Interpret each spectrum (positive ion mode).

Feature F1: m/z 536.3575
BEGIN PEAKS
* 491.7469	3
* 437.0667	3
* 357.2476	4
* 279.0695	3
* 259.1324	3
* 254.9498	3
* 242.0459	3
* 201.0443	3
* 172.1186	3
* 132.0998	17
* 105.1077	4
* 104.1074	100 C5H14NO+
END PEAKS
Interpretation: [M+H]+ of C30H49NO7; probably LDGCC 20:5, CCC=CCC=CCC=CCC=CCC=CCCCC(=O)OCC(O)COC(OCC[N+](C)(C)C)C(=O)[O-] or a near isomer. A better scan would help confirm this. Retention time: 5.7 min.
Possible structures for C30H49NO7 [M+H]+ (probability): LDGCC 20:5, CCC=CCC=CCC=CCC=CCC=CCCCC(=O)OCC(O)COC(OCC[N+](C)(C)C)C(=O)[O-]: 0.32; something else: 0.68

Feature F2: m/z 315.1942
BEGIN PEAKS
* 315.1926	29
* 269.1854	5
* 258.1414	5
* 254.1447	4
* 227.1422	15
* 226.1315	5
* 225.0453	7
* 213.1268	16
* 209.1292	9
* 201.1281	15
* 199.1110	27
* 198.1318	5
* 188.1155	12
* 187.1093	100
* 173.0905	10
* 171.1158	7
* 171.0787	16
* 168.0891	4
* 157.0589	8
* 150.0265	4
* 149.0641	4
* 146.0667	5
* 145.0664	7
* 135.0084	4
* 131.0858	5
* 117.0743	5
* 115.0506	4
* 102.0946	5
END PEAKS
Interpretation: Tentative composition C20H27O3+. A better scan would help confirm this. Some main peaks are unassigned, so the spectrum may be mixed. Retention time: 5.8 min.

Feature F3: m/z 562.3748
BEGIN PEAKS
* 562.3735	100 C32H52NO7+ precursor
* 559.5349	3
* 249.0376	4
* 235.1416	3
* 233.0791	3
* 225.8964	3
* 213.0783	3
* 193.0830	3
* 178.1086	32
* 157.0999	5
* 145.1033	3
* 135.1143	3
* 133.1088	8
* 132.1031	57
* 105.1142	6
* 104.1075	89 C5H14NO+
END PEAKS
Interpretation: [M+H]+ of C32H51NO7; probably LDGCC 22:6, CCC=CCC=CCC=CCC=CCC=CCC=CCCC(=O)OCC(O)COC(OCC[N+](C)(C)C)C(=O)[O-] or a near isomer. A better scan would help confirm this. Retention time: 5.9 min.
Possible structures for C32H51NO7 [M+H]+ (probability): LDGCC 22:6, CCC=CCC=CCC=CCC=CCC=CCC=CCCC(=O)OCC(O)COC(OCC[N+](C)(C)C)C(=O)[O-]: 0.74; something else: 0.26

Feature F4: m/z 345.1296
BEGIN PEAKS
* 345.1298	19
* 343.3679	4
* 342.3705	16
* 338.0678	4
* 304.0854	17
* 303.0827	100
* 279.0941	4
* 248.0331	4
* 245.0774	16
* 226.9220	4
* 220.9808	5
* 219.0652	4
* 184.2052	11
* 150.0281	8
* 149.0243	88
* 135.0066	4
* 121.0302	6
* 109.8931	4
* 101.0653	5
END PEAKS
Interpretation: Tentative composition C17H22NaO6+. The call may need more than this one scan. Retention time: 6.0 min.

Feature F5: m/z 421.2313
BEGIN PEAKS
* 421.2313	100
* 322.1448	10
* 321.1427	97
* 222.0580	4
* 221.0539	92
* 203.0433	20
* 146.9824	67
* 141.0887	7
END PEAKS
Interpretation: The ion is C18H39NaO7P+. A better scan would help confirm this. Retention time: 6.3 min.

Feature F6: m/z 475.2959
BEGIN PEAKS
* 364.1725	10
* 363.1712	42 C20H28O4P+
* 325.1158	2
* 308.1088	14
* 307.1090	78 C16H20O4P+
* 269.0515	2
* 252.0516	11
* 251.0461	100 C12H12O4P+
* 175.0142	3
* 147.1169	5 C11H15+
END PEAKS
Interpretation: Ion C28H44O4P+, likely [M+H]+ of C28H43O4P; structure open. Likely class: Organic phosphoric acids and derivatives. Retention time: 7.1 min.
Possible structures for C28H43O4P [M+H]+ (probability): bis(2,4-ditert-butylphenyl) hydrogen phosphate, CC(C)(C)c1ccc(OP(=O)(O)Oc2ccc(C(C)(C)C)cc2C(C)(C)C)c(C(C)(C)C)c1: 0.30; bis(2,6-ditert-butylphenyl) hydrogen phosphate, CC(C)(C)c1cccc(C(C)(C)C)c1OP(=O)(O)Oc1c(C(C)(C)C)cccc1C(C)(C)C: 0.07; CC(C)(C)CC(C)(C)c1ccc(OP(=O)(O)Oc2ccc(C(C)(C)CC(C)(C)C)cc2)cc1: 0.04; bis(3,5-ditert-butylphenyl) hydrogen phosphate, CC(C)(C)c1cc(OP(=O)(O)Oc2cc(C(C)(C)C)cc(C(C)(C)C)c2)cc(C(C)(C)C)c1: 0.03; something else: 0.56

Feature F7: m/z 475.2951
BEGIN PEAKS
* 440.3462	2
* 419.2351	2
* 365.1800	2
* 364.1809	6
* 364.1535	3
* 363.1706	38
* 309.1232	3
* 308.1103	9
* 307.1085	64 C16H20O4P+
* 279.1228	2
* 269.0355	3
* 252.0476	9
* 251.0470	100 C12H12O4P+
* 229.1089	3
* 176.0642	3
* 175.0199	3
* 147.0044	2
* 137.1616	3
* 101.0900	2
END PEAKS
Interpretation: Ion C28H44O4P+, likely [M+H]+ of C28H43O4P; structure open. Likely class: Organic phosphoric acids and derivatives. Retention time: 7.2 min.
Possible structures for C28H43O4P [M+H]+ (probability): bis(2,4-ditert-butylphenyl) hydrogen phosphate, CC(C)(C)c1ccc(OP(=O)(O)Oc2ccc(C(C)(C)C)cc2C(C)(C)C)c(C(C)(C)C)c1: 0.30; bis(2,6-ditert-butylphenyl) hydrogen phosphate, CC(C)(C)c1cccc(C(C)(C)C)c1OP(=O)(O)Oc1c(C(C)(C)C)cccc1C(C)(C)C: 0.07; CC(C)(C)CC(C)(C)c1ccc(OP(=O)(O)Oc2ccc(C(C)(C)CC(C)(C)C)cc2)cc1: 0.04; bis(3,5-ditert-butylphenyl) hydrogen phosphate, CC(C)(C)c1cc(OP(=O)(O)Oc2cc(C(C)(C)C)cc(C(C)(C)C)c2)cc(C(C)(C)C)c1: 0.03; something else: 0.56

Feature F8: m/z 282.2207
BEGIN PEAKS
* 282.2210	100 C20H28N+ precursor
* 265.1217	3
* 240.2787	9
* 238.8844	3
* 231.9019	4
* 223.1868	4
* 213.1608	3
* 212.1341	5
* 211.1329	28
* 210.1208	5
* 199.0698	3
* 196.1088	4
* 170.0959	4 C12H12N+
* 135.0992	10
* 134.0956	70 C9H12N+
* 132.0781	3
* 125.0948	4
END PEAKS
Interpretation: Tentative composition C20H28N+. A better scan would help confirm this. Retention time: 7.6 min.
Possible structures for C20H27N [M+H]+ (probability): N-phenyl-4-(2,4,4-trimethylpentan-2-yl)aniline, CC(C)(C)CC(C)(C)c1ccc(Nc2ccccc2)cc1: 0.11; 4-(2-methylheptan-2-yl)-N-phenylaniline, CCCCCC(C)(C)c1ccc(Nc2ccccc2)cc1: 0.04; something else: 0.85

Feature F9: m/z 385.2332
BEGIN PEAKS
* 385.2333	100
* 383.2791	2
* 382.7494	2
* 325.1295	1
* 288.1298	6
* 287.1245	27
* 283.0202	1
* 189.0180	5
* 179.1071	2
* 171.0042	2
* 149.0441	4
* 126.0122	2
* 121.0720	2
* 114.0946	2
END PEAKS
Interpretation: Ranked ion formulas (unconfirmed): C19H33N2O6+, score 0.29. Retention time: 7.9 min.

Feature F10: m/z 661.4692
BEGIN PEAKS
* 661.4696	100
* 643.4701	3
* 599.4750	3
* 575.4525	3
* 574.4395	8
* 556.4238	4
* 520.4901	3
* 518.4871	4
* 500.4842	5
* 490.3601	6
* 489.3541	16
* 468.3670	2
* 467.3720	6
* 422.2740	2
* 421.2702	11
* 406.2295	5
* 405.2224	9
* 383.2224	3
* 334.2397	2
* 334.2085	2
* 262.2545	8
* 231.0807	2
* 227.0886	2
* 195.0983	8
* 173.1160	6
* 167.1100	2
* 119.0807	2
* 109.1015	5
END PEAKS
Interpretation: By mass alone: 109.1015 C8H13+. Retention time: 8.9 min.

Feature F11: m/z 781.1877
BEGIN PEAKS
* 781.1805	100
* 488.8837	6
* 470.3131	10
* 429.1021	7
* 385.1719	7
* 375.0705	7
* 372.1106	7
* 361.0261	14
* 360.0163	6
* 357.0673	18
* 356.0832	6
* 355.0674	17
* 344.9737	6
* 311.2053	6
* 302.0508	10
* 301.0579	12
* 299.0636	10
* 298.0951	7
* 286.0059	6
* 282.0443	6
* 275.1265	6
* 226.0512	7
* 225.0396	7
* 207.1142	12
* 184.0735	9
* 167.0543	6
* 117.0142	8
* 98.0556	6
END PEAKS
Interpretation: Likely siloxane background ion. A better scan would help confirm this. Retention time: 9.1 min.

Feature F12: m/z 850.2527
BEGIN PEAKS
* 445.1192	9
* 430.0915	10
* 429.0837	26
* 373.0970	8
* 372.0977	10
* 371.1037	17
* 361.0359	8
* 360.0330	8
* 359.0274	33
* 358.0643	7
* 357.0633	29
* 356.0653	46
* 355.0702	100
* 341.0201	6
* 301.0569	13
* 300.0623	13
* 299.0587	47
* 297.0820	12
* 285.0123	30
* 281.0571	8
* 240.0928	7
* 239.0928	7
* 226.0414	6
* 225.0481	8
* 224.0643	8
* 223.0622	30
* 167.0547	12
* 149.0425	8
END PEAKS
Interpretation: Likely siloxane background ion. Retention time: 9.4 min.

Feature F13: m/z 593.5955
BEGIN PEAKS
* 372.1205	4
* 342.1516	4
* 338.3201	4
* 328.3407	16
* 327.3275	17
* 311.3123	31
* 310.3097	100 C20H40NO+
* 310.2643	7
* 309.3077	7
* 282.2720	5
* 279.2278	3
* 231.0558	5
* 219.1314	3
* 210.0758	4
* 184.8924	4
* 183.0188	3
* 132.9803	3
END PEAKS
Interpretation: Tentative composition C38H77N2O2+. A better scan would help confirm this. Retention time: 9.6 min.
Possible structures for C38H76N2O2 [M+H]+ (probability): CCCCCCCCCCCCCCCCCC(=O)NCCNC(=O)CCCCCCCCCCCCCCCCC: 0.32; CC(C)CCCCCCCCCCCCCCC(=O)NCCNC(=O)CCCCCCCCCCCCCCC(C)C: 0.03; something else: 0.65

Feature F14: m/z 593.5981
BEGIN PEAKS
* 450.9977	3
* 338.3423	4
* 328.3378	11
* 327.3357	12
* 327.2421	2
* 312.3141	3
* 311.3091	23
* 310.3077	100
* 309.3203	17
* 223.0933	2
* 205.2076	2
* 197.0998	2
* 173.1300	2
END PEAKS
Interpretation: Tentative composition C38H77N2O2+. A better scan would help confirm this. Retention time: 9.6 min.

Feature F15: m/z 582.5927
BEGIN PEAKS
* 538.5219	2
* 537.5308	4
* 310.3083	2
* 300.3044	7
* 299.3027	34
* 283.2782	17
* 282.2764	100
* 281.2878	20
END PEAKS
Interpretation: Tentative composition C36H76N3O2+. A better scan would help confirm this. Retention time: 10.4 min.

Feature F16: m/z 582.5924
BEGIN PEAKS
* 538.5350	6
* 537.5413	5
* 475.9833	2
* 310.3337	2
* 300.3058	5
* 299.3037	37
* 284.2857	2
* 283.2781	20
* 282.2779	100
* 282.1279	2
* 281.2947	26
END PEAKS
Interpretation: Tentative composition C36H76N3O2+. A better scan would help confirm this. Retention time: 10.5 min.

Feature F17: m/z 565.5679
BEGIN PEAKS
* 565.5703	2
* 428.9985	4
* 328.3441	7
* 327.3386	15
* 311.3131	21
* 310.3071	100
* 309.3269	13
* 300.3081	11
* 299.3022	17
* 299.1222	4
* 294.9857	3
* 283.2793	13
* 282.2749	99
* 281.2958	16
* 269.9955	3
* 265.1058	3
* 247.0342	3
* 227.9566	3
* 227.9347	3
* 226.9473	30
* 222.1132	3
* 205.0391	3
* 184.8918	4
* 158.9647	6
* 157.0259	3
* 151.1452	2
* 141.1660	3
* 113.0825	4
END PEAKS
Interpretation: Tentative composition C36H73N2O2+. Some main peaks are unassigned, so the spectrum may be mixed. Retention time: 11.5 min.

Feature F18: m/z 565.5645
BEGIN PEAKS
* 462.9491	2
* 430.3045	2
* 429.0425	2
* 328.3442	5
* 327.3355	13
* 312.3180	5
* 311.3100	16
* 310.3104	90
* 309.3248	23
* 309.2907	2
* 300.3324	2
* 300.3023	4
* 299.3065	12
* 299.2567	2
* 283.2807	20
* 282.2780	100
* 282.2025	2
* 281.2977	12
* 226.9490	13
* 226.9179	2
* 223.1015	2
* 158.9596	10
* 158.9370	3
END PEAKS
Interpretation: The ion is C36H73N2O2+. A better scan would help confirm this. Retention time: 11.5 min.

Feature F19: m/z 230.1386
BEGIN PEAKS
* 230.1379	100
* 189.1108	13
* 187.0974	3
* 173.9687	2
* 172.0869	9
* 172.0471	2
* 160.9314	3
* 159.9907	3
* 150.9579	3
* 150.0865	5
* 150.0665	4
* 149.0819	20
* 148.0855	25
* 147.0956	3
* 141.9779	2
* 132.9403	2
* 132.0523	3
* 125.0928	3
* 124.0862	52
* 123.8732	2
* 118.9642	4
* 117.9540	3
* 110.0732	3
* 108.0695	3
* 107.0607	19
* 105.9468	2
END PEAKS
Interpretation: Tentative composition C11H20NO4+. A better scan would help confirm this. Retention time: 12.3 min.

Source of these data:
Species named by the depositors: Coral
MS platform: Q Exactive
Study: Coral Organelles
